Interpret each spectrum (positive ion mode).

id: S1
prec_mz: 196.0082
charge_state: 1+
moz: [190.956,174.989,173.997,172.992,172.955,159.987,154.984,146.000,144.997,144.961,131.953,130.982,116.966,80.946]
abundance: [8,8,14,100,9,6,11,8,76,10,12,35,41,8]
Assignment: Likely inorganic or metal-containing ion. Confidence 0.80. Eluted at 24 s.

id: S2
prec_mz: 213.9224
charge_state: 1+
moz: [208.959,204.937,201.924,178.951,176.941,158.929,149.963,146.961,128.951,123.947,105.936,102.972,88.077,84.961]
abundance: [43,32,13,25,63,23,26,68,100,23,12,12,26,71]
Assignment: Probably not a sample metabolite as such: iron adduct ion, FeC5H3N2O2Cl+. Confidence 0.82. Eluted at 30 s.

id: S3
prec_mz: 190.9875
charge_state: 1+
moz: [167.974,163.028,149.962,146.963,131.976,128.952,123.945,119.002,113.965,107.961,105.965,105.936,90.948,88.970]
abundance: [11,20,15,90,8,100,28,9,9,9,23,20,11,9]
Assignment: Likely inorganic or metal-containing ion. Confidence 0.80. Eluted at 24 s.

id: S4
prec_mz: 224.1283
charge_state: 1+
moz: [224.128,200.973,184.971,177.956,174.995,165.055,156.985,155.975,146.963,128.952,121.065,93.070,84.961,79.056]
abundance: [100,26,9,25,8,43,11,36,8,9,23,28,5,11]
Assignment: The ion is C12H18NO3+. A better scan would help confirm this. Eluted at 26 s.

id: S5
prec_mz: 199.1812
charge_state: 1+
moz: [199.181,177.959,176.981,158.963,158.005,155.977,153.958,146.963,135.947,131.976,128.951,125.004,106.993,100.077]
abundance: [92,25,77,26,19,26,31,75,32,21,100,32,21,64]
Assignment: Best ion formula, uncertain: C11H23N2O+. The call may need more than this one scan. Much of the strong signal is not assigned to this ion. Eluted at 27 s.

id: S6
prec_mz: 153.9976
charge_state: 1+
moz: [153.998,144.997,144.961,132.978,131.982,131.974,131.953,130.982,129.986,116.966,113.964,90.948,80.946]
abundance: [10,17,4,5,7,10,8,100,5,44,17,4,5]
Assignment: Likely inorganic or metal-containing ion. Confidence 0.80. Eluted at 27 s.

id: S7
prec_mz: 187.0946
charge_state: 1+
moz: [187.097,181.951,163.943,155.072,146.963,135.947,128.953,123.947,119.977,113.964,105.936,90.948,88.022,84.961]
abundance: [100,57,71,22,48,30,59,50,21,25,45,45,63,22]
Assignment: Likely inorganic or metal-containing ion. Confidence 0.80. Eluted at 25 s.

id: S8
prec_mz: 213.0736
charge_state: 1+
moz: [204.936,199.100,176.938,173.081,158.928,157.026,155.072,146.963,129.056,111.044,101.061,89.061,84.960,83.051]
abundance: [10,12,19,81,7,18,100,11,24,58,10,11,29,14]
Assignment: Best ion formula, uncertain: C8H14NaO5+. The call may need more than this one scan. Much of the strong signal is not assigned to this ion. Eluted at 30 s.

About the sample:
Sample origin: Homo sapiens
Acquired on: Q Exactive
Preparation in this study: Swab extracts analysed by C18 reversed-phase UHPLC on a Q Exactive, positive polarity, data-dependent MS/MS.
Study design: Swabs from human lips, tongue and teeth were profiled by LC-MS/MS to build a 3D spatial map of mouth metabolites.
Method: C18 RP-UHPLC, Q Exactive, positive mode
Material: mouth swab
Data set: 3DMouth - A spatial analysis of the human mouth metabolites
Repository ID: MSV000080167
